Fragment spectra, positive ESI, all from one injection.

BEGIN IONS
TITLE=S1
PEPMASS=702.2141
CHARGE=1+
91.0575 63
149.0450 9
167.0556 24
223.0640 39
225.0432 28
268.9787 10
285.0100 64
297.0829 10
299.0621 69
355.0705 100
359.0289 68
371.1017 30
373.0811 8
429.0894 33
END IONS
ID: Likely siloxane background ion. Retention time: 9.6 min.

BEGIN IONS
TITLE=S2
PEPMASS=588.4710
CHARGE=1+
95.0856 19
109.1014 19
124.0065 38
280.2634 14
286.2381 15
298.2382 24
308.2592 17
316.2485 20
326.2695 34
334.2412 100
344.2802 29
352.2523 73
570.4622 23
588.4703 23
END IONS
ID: Precursor loses H2O to 570.4622. Low-mass fragments fit 109.1014 C8H13+, 95.0856 C7H11+. No confident formula. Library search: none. Retention time: 9.6 min.

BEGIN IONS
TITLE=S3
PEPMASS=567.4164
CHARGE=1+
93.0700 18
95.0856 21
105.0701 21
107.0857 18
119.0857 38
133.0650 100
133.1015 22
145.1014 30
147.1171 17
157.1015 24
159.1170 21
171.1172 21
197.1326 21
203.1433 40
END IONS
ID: Tentatively 4'-hydroxyechinenone, CC(C=CC=C(C)C=CC1=C(C)C(=O)CCC1(C)C)=CC=CC=C(C)C=CC=C(C)C=CC1=C(C)C(O)CCC1(C)C or a related isomer (C40H54O2, [M+H]+). Class: Prenol lipids. Retention time: 9.6 min.
Chance of each structure for C40H54O2 [M+H]+: 3'-Hydroxyechinenone, CC(C=CC=C(C)C=CC1=C(C)CC(O)CC1(C)C)=CC=CC=C(C)C=CC=C(C)C=CC1=C(C)C(=O)CCC1(C)C (0.17); 4'-hydroxyechinenone, CC(C=CC=C(C)C=CC1=C(C)C(=O)CCC1(C)C)=CC=CC=C(C)C=CC=C(C)C=CC1=C(C)C(O)CCC1(C)C (0.10); CC(C=CC=C(C)C=CC1=C(C)C(=O)CCC1(C)C)=CC=CC=C(C)C=CC=C(C)C=CC1=C(C)CCC(O)C1(C)C (0.04); other (0.69)
Assigned peaks: 93.0700 = C7H9+; 95.0856 = C7H11+; 105.0701 = C8H9+; 107.0857 = C8H11+; 119.0857 = C9H11+; 133.0650 = C9H9O+; 133.1015 = C10H13+; 145.1014 = C11H13+; 147.1171 = C11H15+; 157.1015 = C12H13+; 159.1170 = C12H15+; 171.1172 = C13H15+; 197.1326 = C15H17+; 203.1433 = C14H19O+

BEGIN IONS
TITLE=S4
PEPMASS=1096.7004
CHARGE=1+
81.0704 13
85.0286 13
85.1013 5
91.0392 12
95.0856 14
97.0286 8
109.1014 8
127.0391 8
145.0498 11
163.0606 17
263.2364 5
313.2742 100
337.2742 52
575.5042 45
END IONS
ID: Low-mass fragments fit 109.1014 C8H13+, 97.0286 C5H5O2+, 95.0856 C7H11+, 91.0392 C3H7O3+, 85.1013 C6H13+, 85.0286 C4H5O2+, 81.0704 C6H9+. No confident formula. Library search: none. Retention time: 9.7 min.

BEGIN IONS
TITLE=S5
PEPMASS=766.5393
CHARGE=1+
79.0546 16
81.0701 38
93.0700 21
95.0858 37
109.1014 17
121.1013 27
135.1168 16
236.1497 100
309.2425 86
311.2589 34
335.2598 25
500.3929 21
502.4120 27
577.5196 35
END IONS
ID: Low-mass fragments fit 135.1168 C10H15+, 121.1013 C9H13+, 109.1014 C8H13+, 95.0858 C7H11+, 93.0700 C7H9+, 81.0701 C6H9+, 79.0546 C6H7+. No confident formula. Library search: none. Retention time: 9.7 min.

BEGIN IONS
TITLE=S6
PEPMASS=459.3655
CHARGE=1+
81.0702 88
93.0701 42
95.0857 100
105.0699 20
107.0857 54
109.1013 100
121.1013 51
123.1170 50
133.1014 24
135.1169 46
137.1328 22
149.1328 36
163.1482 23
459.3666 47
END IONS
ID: Candidate ion formulas, none certain: C30H51OS+ (100% of fragment height). Under C30H51OS+: assigned ions: 163.1482 C12H19+, 149.1328 C11H17+, 137.1328 C10H17+, 135.1169 C10H15+, 133.1014 C10H13+, 123.1170 C9H15+, 121.1013 C9H13+, 109.1013 C8H13+, 107.0857 C8H11+, 105.0699 C8H9+, 95.0857 C7H11+, 93.0701 C7H9+, 81.0702 C6H9+. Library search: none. Retention time: 9.7 min.

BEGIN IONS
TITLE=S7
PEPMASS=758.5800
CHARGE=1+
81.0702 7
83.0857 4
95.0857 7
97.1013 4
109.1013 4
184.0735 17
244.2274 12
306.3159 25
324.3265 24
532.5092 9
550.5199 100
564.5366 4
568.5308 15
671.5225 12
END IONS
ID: Candidate ion formulas, none certain: C42H80NO10+ (97% of fragment height). Top candidate: [M+H]+ of C42H79NO10. Under C42H80NO10+: fragment formulas: 568.5308 C35H70NO4+, 550.5199 C35H68NO3+, 532.5092 C35H66NO2+, 324.3265 C21H42NO+, 306.3159 C21H40N+, 244.2274 C14H30NO2+, 109.1013 C8H13+, 95.0857 C7H11+, 81.0702 C6H9+. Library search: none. Retention time: 9.7 min.

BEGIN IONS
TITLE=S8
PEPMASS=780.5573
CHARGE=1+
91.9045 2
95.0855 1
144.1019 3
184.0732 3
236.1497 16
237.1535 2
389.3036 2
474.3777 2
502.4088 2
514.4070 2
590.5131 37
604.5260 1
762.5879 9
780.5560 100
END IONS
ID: Tentatively the lipid PC 36:5 (C44H78NO8P, [M+H]+). Retention time: 9.8 min.
Assigned peaks: 144.1019 = C7H14NO2+; 184.0732 = C5H15NO4P+; 236.1497 = C10H22NO5+; 389.3036 = C25H41O3+; 590.5131 = C37H68NO4+; 780.5560 = C44H79NO8P+ (precursor)

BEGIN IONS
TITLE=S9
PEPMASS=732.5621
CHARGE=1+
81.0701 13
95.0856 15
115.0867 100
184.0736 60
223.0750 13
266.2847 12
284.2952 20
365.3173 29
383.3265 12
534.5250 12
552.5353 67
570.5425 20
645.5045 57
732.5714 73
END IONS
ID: Low-mass fragments fit 115.0867 C5H11N2O+, 95.0856 C7H11+, 81.0701 C6H9+. No confident formula. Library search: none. Retention time: 9.8 min.

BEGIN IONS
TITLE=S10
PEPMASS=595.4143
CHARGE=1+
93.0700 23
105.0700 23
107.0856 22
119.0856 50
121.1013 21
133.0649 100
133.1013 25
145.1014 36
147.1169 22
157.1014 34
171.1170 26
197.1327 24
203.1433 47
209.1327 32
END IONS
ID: Best ion formula, uncertain: C41H55O3+. Retention time: 9.9 min.
Assigned peaks: 93.0700 = C7H9+; 105.0700 = C8H9+; 107.0856 = C8H11+; 119.0856 = C9H11+; 121.1013 = C9H13+; 133.0649 = C9H9O+; 133.1013 = C10H13+; 145.1014 = C11H13+; 147.1169 = C11H15+; 157.1014 = C12H13+; 171.1170 = C13H15+; 197.1327 = C15H17+; 203.1433 = C14H19O+; 209.1327 = C16H17+

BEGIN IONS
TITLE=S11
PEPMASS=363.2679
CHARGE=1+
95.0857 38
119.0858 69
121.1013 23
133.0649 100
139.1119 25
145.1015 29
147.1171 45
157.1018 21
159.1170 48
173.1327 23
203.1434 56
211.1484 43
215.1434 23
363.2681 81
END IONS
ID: C26H35O+; most likely C26H34O as [M+H]+. No structure assigned. Retention time: 10.0 min.
Chance of each structure: C=CC(C)=CC=CC=C(C)C=CC=C(C)C=CC1=C(C)C(=O)CCC1(C)C as [M+H]+ (in silico) (0.17); C=CC(C)=CC=CC=C(C)C=CC=C(C)C=CC12OC1(C)CC(O)CC2(C)C as [M+H-H2O]+ (0.04); other (0.79)
Assigned peaks: 95.0857 = C7H11+; 119.0858 = C9H11+; 121.1013 = C9H13+; 133.0649 = C9H9O+; 139.1119 = C9H15O+; 145.1015 = C11H13+; 147.1171 = C11H15+; 157.1018 = C12H13+; 159.1170 = C12H15+; 173.1327 = C13H17+; 203.1434 = C14H19O+; 211.1484 = C16H19+; 215.1434 = C15H19O+; 363.2681 = C26H35O+ (precursor)

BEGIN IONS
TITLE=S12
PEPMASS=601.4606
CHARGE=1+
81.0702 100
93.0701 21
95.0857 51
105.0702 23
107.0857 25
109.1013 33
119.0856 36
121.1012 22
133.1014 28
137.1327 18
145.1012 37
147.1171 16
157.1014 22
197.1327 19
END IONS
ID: Low-mass fragments fit 157.1014 C12H13+, 147.1171 C11H15+, 145.1012 C11H13+, 137.1327 C10H17+, 133.1014 C10H13+, 121.1012 C9H13+, 119.0856 C9H11+, 109.1013 C8H13+, 107.0857 C8H11+, 105.0702 C8H9+, 95.0857 C7H11+, 93.0701 C7H9+, 81.0702 C6H9+. Candidate ion formulas, none certain: C34H66O6P+ (100% of fragment height); C41H61O3+ (100% of fragment height). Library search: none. Retention time: 10.1 min.

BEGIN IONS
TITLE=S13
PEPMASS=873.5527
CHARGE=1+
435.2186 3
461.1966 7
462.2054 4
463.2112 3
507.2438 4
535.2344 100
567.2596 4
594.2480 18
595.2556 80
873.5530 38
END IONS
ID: C54H73N4O6+; most likely C54H72N4O6 as [M+H]+. No structure assigned. Class: Tetrapyrroles and derivatives. Retention time: 10.1 min.
Chance of each structure for C54H72N4O6 [M+H]+: CCC1=C(C)c2cc3[nH]c(cc4nc(c5c6[nH]c(cc1n2)c(C)c6C(=O)C5C(=O)OC)C(CCC(=O)OCC=C(C)CCCC(C)CCCC(C)CCCC(C)C)C4C)c(C)c3C=O (0.30); C=CC1=C(C)C2=NC1=CC1=NC(=CC3=C(C)C4=C(O)C(O)(C(=O)OC)C(=C5NC(=C2)CC5CCC(=O)OCC=C(C)CCCC(C)CCCC(C)CCCC(C)C)C4=N3)C(CC)=C1C (0.05); other (0.65)
Assigned peaks: 535.2344 = C32H31N4O4+; 567.2596 = C33H35N4O5+; 594.2480 = C34H34N4O6+•; 595.2556 = C34H35N4O6+; 873.5530 = C54H73N4O6+ (precursor)

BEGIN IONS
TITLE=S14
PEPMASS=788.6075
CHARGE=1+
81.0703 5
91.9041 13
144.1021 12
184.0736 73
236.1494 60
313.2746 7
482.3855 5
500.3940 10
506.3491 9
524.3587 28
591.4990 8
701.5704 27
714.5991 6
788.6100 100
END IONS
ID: Best ion formula, uncertain: C44H85NO8P+. The selected precursor is its M+2 isotope peak. Retention time: 10.2 min.

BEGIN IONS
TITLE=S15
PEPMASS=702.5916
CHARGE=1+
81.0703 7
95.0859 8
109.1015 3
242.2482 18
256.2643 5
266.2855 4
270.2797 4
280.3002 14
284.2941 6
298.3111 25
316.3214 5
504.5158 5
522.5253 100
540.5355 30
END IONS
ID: Tentatively the lipid HexCer 34:0;O2 (C40H79NO8, [M+H]+). Retention time: 10.2 min.
Assigned peaks: 81.0703 = C6H9+; 95.0859 = C7H11+; 242.2482 = C15H32NO+; 256.2643 = C16H34NO+; 266.2855 = C18H36N+; 270.2797 = C17H36NO+; 280.3002 = C19H38N+; 284.2941 = C18H38NO+; 298.3111 = C19H40NO+; 316.3214 = C19H42NO2+; 504.5158 = C34H66NO+; 522.5253 = C34H68NO2+; 540.5355 = C34H70NO3+

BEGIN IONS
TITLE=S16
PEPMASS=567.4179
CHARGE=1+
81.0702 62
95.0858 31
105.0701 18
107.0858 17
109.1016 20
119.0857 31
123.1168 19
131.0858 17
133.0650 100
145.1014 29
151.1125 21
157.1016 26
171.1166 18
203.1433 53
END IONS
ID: Tentatively 4'-hydroxyechinenone, CC(C=CC=C(C)C=CC1=C(C)C(=O)CCC1(C)C)=CC=CC=C(C)C=CC=C(C)C=CC1=C(C)C(O)CCC1(C)C or a related isomer (C40H54O2, [M+H]+). Retention time: 10.3 min.
Chance of each structure for C40H54O2 [M+H]+: 3'-Hydroxyechinenone, CC(C=CC=C(C)C=CC1=C(C)CC(O)CC1(C)C)=CC=CC=C(C)C=CC=C(C)C=CC1=C(C)C(=O)CCC1(C)C (0.17); 4'-hydroxyechinenone, CC(C=CC=C(C)C=CC1=C(C)C(=O)CCC1(C)C)=CC=CC=C(C)C=CC=C(C)C=CC1=C(C)C(O)CCC1(C)C (0.10); CC(C=CC=C(C)C=CC1=C(C)C(=O)CCC1(C)C)=CC=CC=C(C)C=CC=C(C)C=CC1=C(C)CCC(O)C1(C)C (0.04); other (0.69)
Assigned peaks: 81.0702 = C6H9+; 95.0858 = C7H11+; 105.0701 = C8H9+; 107.0858 = C8H11+; 109.1016 = C8H13+; 119.0857 = C9H11+; 123.1168 = C9H15+; 131.0858 = C10H11+; 133.0650 = C9H9O+; 145.1014 = C11H13+; 151.1125 = C10H15O+; 157.1016 = C12H13+; 171.1166 = C13H15+; 203.1433 = C14H19O+

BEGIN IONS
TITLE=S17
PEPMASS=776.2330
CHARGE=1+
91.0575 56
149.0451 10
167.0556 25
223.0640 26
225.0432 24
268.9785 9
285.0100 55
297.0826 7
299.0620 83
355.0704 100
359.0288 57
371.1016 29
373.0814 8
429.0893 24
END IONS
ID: Likely siloxane background ion. Retention time: 10.3 min.

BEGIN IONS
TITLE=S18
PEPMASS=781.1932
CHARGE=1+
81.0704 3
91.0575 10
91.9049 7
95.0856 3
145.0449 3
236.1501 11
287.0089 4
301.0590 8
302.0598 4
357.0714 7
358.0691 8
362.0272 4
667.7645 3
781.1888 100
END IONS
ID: Low-mass fragments fit 95.0856 C7H11+, 81.0704 C6H9+. No confident formula. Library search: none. Retention time: 10.3 min.

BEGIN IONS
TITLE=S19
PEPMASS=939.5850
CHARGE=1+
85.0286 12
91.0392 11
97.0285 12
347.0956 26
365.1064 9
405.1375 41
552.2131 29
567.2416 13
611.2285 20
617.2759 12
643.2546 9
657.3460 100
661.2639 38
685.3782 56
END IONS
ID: Low-mass fragments fit 97.0285 C5H5O2+, 91.0392 C3H7O3+, 85.0286 C4H5O2+. No confident formula. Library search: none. Retention time: 10.3 min.

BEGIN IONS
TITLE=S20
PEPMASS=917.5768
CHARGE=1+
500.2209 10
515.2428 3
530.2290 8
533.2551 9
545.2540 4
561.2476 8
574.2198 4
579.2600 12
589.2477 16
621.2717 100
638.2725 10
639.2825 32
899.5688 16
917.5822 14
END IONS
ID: Best ion formula, uncertain: C56H77N4O7+. Retention time: 10.3 min.
Assigned peaks: 530.2290 = C30H32N3O6+; 579.2600 = C34H35N4O5+; 589.2477 = C35H33N4O5+; 621.2717 = C36H37N4O6+; 639.2825 = C36H39N4O7+; 899.5688 = C56H75N4O6+ (H2O lost); 917.5822 = C56H77N4O7+ (precursor)

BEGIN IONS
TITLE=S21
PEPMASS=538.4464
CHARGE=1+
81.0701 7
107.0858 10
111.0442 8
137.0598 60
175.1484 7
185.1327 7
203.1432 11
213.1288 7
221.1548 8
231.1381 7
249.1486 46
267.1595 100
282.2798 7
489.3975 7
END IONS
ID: Best ion formula, uncertain: C32H60NO5+. Retention time: 10.4 min.
Assigned peaks: 81.0701 = C6H9+; 107.0858 = C8H11+; 111.0442 = C6H7O2+; 137.0598 = C8H9O2+; 175.1484 = C13H19+; 185.1327 = C14H17+; 203.1432 = C14H19O+; 213.1288 = C15H17O+; 221.1548 = C14H21O2+; 231.1381 = C15H19O2+; 249.1486 = C15H21O3+; 267.1595 = C15H23O4+; 282.2798 = C18H36NO+

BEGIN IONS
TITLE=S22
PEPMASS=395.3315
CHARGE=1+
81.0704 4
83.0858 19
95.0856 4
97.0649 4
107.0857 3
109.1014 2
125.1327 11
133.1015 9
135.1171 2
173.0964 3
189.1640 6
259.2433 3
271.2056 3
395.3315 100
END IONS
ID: C28H43O+; most likely C28H42O as [M+H]+. No structure assigned. Class: Steroids and steroid derivatives. Retention time: 10.4 min.
Chance of each structure for C28H42O [M+H]+: CC(C)C(C)C=CC(C)C1CCC2C3C=CC4=CC(=O)CCC4(C)C3CCC12C (0.23); CC(C)C(C)C=CC(C)C1CCCC23C=CC4=CC(=O)CCC4(C)C2CCC13C (0.06); other (0.71)
Assigned peaks: 81.0704 = C6H9+; 83.0858 = C6H11+; 95.0856 = C7H11+; 97.0649 = C6H9O+; 107.0857 = C8H11+; 109.1014 = C8H13+; 125.1327 = C9H17+; 133.1015 = C10H13+; 135.1171 = C10H15+; 173.0964 = C12H13O+; 189.1640 = C14H21+; 259.2433 = C19H31+; 271.2056 = C19H27O+; 395.3315 = C28H43O+ (precursor)

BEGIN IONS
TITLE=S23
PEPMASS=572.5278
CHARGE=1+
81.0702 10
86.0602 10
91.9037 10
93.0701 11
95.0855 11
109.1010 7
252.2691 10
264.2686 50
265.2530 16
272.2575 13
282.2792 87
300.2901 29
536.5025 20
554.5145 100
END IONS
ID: C34H70NO5+; most likely C34H69NO5 as [M+H]+. No structure assigned. Retention time: 10.5 min.
Assigned peaks: 81.0702 = C6H9+; 86.0602 = C4H8NO+; 93.0701 = C7H9+; 95.0855 = C7H11+; 109.1010 = C8H13+; 252.2691 = C17H34N+; 264.2686 = C18H34N+; 265.2530 = C18H33O+; 272.2575 = C16H34NO2+; 282.2792 = C18H36NO+; 300.2901 = C18H38NO2+; 536.5025 = C34H66NO3+ (2 H2O lost); 554.5145 = C34H68NO4+ (H2O lost)

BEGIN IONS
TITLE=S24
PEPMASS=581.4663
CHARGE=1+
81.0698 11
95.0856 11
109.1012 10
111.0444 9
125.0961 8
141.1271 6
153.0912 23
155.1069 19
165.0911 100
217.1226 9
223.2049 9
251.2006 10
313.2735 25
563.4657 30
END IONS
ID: Low-mass fragments fit 155.1069 C9H15O2+, 111.0444 C6H7O2+, 109.1012 C8H13+, 95.0856 C7H11+, 81.0698 C6H9+. No confident formula. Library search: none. Retention time: 10.5 min.

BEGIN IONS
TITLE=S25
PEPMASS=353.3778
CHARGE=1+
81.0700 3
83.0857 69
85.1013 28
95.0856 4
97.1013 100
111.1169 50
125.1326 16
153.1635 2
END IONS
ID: C24H49O+; most likely C24H48O as [M+H]+. No structure assigned. Class: Fatty Acyls. Retention time: 10.6 min.
Assigned peaks: 83.0857 = C6H11+; 85.1013 = C6H13+; 97.1013 = C7H13+; 111.1169 = C8H15+; 125.1326 = C9H17+

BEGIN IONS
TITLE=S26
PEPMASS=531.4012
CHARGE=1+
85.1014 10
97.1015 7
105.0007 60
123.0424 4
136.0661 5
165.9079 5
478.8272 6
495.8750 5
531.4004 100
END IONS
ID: Best ion formula, uncertain: C31H56NaO5+. This ion alone may not settle the call. Retention time: 10.6 min.

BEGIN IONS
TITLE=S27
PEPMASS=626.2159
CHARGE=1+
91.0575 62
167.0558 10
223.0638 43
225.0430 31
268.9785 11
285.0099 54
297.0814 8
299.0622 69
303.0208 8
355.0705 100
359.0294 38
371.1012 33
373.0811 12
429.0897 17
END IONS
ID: Likely siloxane background ion. Retention time: 10.6 min.

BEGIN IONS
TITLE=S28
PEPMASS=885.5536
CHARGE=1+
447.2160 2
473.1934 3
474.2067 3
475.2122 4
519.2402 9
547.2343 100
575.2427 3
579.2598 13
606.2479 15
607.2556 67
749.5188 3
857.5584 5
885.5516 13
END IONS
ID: Tentatively Pheophytin-b, C=Cc1c(C)c2cc3nc(c4c5[nH]c(cc6nc(cc1[nH]2)C(C=O)=C6CC)c(C)c5C(=O)C4C(=O)OC)C(CCC(=O)OCC=C(C)CCCC(C)CCCC(C)CCCC(C)C)C3C or a related isomer (C55H72N4O6, [M+H]+). Class: Tetrapyrroles and derivatives. Retention time: 10.6 min.
Chance of each structure for C55H72N4O6 [M+H]+: Pheophytin-b, C=Cc1c(C)c2cc3nc(c4c5[nH]c(cc6nc(cc1[nH]2)C(C=O)=C6CC)c(C)c5C(=O)C4C(=O)OC)C(CCC(=O)OCC=C(C)CCCC(C)CCCC(C)CCCC(C)C)C3C (0.39); other (0.61)
Assigned peaks: 519.2402 = C32H31N4O3+; 547.2343 = C33H31N4O4+; 579.2598 = C34H35N4O5+; 606.2479 = C35H34N4O6+•; 607.2556 = C35H35N4O6+; 857.5584 = C54H73N4O5+ (CO lost); 885.5516 = C55H73N4O6+ (precursor)

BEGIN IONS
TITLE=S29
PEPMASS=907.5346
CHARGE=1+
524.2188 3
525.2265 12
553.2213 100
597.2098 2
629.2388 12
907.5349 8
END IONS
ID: Best ion formula, uncertain: C55H72N4NaO6+. Retention time: 10.6 min.
Chance of each structure for C55H72N4O6 [M+Na]+: Pheophytin-b, C=Cc1c(C)c2cc3nc(c4c5[nH]c(cc6nc(cc1[nH]2)C(C=O)=C6CC)c(C)c5C(=O)C4C(=O)OC)C(CCC(=O)OCC=C(C)CCCC(C)CCCC(C)CCCC(C)C)C3C (0.30); other (0.70)

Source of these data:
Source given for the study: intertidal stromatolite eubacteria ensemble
Instrument: Q Exactive
Preparation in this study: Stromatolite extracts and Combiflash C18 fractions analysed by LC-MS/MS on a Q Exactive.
Sample metadata: setting: intertidal pool; material: stromatolite; flag: 3
Title: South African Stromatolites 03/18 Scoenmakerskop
